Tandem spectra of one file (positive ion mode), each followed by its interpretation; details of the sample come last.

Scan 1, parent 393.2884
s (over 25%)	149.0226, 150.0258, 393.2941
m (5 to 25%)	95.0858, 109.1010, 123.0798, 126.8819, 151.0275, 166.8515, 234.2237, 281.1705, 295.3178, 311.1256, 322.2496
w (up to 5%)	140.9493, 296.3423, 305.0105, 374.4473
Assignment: By mass alone: 109.1010 C8H13+, 95.0858 C7H11+. No confident formula. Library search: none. RT 83.3 min.

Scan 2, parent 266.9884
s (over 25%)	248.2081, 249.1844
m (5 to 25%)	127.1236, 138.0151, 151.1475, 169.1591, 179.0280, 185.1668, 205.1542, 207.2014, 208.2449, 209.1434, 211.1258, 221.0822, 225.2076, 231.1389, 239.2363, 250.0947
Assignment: Reads as inorganic or metal-containing ion. This scan alone may not settle the call. Confidence 0.78. RT 83.5 min.

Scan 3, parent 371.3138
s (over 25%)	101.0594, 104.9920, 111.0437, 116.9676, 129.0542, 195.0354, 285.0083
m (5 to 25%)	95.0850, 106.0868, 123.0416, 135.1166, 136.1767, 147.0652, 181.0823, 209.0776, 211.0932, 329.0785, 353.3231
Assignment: [M+H]+ of C22H42O4; a weak lead is Di(2-ethylhexyl) adipate, CCCCC(CC)COC(=O)CCCCC(=O)OCC(CC)CCCC or something close to it. Confidence 0.67. RT 83.5 min.
Peak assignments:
95.0850 C7H11+
101.0594 C5H9O2+
111.0437 C6H7O2+
129.0542 C6H9O3+
135.1166 C10H15+
147.0652 C6H11O4+
Structure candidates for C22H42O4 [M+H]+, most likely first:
Di(2-ethylhexyl) adipate, CCCCC(CC)COC(=O)CCCCC(=O)OCC(CC)CCCC (0.37)
Dioctyl adipate, CCCCCCCCOC(=O)CCCCC(=O)OCCCCCCCC (0.05)
not listed (0.58)

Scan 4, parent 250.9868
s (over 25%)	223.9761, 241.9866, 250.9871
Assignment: Reads as inorganic or metal-containing ion. Confidence 0.80. RT 83.5 min.

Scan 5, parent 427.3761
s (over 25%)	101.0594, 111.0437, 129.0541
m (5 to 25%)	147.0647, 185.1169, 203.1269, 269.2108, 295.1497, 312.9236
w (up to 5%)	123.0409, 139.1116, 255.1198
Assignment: Ion C26H51O4+, likely [M+H]+ of C26H50O4; structure open. Likely class: Fatty Acyls. Confidence 0.97. RT 83.6 min.
Peak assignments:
101.0594 C5H9O2+
111.0437 C6H7O2+
129.0541 C6H9O3+
139.1116 C9H15O+
147.0647 C6H11O4+
185.1169 C10H17O3+
203.1269 C10H19O4+
269.2108 C16H29O3+
Structure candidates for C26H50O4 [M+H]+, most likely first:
bis(8-methylnonyl) hexanedioate, CC(C)CCCCCCCOC(=O)CCCCC(=O)OCCCCCCCC(C)C (0.21)
didecyl hexanedioate, CCCCCCCCCCOC(=O)CCCCC(=O)OCCCCCCCCCC (0.08)
bis(5-methyl-2-propan-2-ylhexyl) hexanedioate, CC(C)CCC(COC(=O)CCCCC(=O)OCC(CCC(C)C)C(C)C)C(C)C (0.03)
not listed (0.68)

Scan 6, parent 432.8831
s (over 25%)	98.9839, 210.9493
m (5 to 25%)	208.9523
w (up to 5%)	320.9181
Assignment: Reads as inorganic or metal-containing ion. Confidence 0.80. RT 83.9 min.

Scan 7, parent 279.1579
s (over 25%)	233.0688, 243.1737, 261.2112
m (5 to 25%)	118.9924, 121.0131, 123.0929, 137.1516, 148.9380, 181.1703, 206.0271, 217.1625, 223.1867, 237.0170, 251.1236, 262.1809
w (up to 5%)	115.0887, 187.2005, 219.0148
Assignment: The ion is C16H23O4+. This scan alone may not settle the call. Much of the strong signal is not assigned to this ion. RT 83.9 min.

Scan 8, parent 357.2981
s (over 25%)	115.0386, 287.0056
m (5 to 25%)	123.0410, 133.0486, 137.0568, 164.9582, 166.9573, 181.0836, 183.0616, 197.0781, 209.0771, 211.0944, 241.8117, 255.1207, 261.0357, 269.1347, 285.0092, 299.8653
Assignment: Ion C21H41O4+, likely [M+H]+ of C21H40O4; structure open. RT 84.1 min.

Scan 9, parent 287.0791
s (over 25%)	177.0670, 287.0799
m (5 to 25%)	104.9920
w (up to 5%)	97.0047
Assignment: Tentative composition C9H21O6P2+. Confidence 0.67. RT 84.2 min.
Peak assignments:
97.0047 CH6O3P+
177.0670 C7H14O3P+
287.0799 precursor
Structure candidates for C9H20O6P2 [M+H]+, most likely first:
CCC1(COP(C)(=O)OC)COP(C)(=O)OC1 (0.29)
not listed (0.71)

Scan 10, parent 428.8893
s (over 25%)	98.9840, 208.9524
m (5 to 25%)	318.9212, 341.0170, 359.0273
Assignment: The ion is C9H16Cl6O4P+. RT 84.4 min.

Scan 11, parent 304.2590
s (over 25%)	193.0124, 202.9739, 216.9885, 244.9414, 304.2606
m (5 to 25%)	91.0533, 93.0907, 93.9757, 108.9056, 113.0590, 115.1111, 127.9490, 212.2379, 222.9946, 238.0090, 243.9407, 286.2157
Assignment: The ion is C18H35NNaO+. Another ion of the same compound would help confirm this. RT 84.5 min.

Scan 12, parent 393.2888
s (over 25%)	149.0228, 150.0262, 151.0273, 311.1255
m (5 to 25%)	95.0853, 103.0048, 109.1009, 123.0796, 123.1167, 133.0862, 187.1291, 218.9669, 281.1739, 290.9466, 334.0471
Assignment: By mass alone: 133.0862 C6H13O3+, 123.1167 C9H15+, 109.1009 C8H13+, 95.0853 C7H11+. No confident formula. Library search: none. RT 84.5 min.

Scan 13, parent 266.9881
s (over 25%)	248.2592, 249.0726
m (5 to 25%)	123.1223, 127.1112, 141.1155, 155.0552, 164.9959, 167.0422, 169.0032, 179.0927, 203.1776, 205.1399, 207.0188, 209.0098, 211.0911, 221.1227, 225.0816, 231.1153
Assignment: Reads as inorganic or metal-containing ion. This scan alone may not settle the call. Confidence 0.78. RT 84.6 min.

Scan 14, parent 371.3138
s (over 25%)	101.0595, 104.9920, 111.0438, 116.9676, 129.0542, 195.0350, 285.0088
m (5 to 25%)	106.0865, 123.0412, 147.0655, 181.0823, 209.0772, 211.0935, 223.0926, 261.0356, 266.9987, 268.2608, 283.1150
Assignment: [M+H]+ of C22H42O4; a weak lead is Di(2-ethylhexyl) adipate, CCCCC(CC)COC(=O)CCCCC(=O)OCC(CC)CCCC or something close to it. RT 84.6 min.

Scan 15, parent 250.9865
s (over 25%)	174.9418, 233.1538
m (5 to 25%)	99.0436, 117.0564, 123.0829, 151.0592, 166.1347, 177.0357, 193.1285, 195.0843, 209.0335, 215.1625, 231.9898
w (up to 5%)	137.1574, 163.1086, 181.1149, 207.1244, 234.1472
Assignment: Reads as inorganic or metal-containing ion. This scan alone may not settle the call. Confidence 0.78. RT 84.6 min.

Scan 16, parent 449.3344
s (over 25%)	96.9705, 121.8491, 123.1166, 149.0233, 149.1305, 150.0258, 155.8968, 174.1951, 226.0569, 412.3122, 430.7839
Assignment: Tentative composition C26H45N2O4+. This scan alone may not settle the call. RT 84.7 min.

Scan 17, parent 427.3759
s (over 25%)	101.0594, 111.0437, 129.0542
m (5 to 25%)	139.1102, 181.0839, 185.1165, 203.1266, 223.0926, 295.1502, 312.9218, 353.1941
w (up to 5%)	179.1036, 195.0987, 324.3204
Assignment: Ion C26H51O4+, likely [M+H]+ of C26H50O4; structure open. Confidence 0.95. RT 84.7 min.
Peak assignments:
101.0594 C5H9O2+
111.0437 C6H7O2+
129.0542 C6H9O3+
185.1165 C10H17O3+
203.1266 C10H19O4+
Structure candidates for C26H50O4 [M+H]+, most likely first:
bis(8-methylnonyl) hexanedioate, CC(C)CCCCCCCOC(=O)CCCCC(=O)OCCCCCCCC(C)C (0.21)
didecyl hexanedioate, CCCCCCCCCCOC(=O)CCCCC(=O)OCCCCCCCCCC (0.08)
bis(5-methyl-2-propan-2-ylhexyl) hexanedioate, CC(C)CCC(COC(=O)CCCCC(=O)OCC(CCC(C)C)C(C)C)C(C)C (0.03)
not listed (0.68)

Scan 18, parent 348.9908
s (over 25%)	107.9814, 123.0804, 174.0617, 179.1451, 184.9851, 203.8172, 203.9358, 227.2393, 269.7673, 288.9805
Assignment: Reads as inorganic or metal-containing ion. Confidence 0.65. RT 84.8 min.

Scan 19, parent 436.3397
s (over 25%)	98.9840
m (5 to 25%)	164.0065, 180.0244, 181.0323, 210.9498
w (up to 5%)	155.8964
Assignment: Tentative composition C26H46NO4+. This scan alone may not settle the call. Much of the strong signal is not assigned to this ion. RT 84.9 min.

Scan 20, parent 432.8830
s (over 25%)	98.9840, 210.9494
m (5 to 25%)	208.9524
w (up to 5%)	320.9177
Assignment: Reads as inorganic or metal-containing ion. Confidence 0.80. RT 85.0 min.

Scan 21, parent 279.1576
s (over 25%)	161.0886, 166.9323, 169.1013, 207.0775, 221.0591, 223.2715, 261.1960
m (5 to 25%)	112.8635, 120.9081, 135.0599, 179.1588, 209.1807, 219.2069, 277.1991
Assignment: The ion is C16H23O4+. This scan alone may not settle the call. Much of the strong signal is not assigned to this ion. RT 85.0 min.

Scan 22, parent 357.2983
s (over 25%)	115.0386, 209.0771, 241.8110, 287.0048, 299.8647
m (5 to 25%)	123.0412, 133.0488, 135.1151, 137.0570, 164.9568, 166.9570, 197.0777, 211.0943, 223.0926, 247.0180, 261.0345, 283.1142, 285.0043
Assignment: Ion C21H41O4+, likely [M+H]+ of C21H40O4; structure open. RT 85.2 min.

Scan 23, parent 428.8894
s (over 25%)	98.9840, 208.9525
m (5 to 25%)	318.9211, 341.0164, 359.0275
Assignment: The ion is C9H16Cl6O4P+. RT 85.5 min.

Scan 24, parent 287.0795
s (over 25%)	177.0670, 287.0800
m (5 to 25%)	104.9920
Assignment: Tentative composition C9H21O6P2+. Confidence 0.67. RT 85.6 min.
Peak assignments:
177.0670 C7H14O3P+
287.0800 precursor
Structure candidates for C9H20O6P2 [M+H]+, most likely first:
CCC1(COP(C)(=O)OC)COP(C)(=O)OC1 (0.29)
not listed (0.71)

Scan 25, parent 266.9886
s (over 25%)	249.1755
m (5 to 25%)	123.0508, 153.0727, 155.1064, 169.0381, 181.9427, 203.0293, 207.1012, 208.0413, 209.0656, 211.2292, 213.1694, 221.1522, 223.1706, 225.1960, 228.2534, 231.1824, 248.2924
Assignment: Reads as inorganic or metal-containing ion. This scan alone may not settle the call. Confidence 0.78. RT 85.7 min.

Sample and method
Organism: Mus musculus
MS platform: LTQ Orbitrap Velos
Study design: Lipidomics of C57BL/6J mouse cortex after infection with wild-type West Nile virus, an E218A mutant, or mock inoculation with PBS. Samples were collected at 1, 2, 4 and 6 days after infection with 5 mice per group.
Time: 1 days
Method: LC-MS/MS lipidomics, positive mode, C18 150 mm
Material: brain cortex
Treatment: West Nile virus E218A mutant
Extract: MPLEx chloroform/methanol, lipid phase
Strain: C57BL/6J
Project: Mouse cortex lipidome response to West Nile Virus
Keywords: omics, lipidomics, WNV
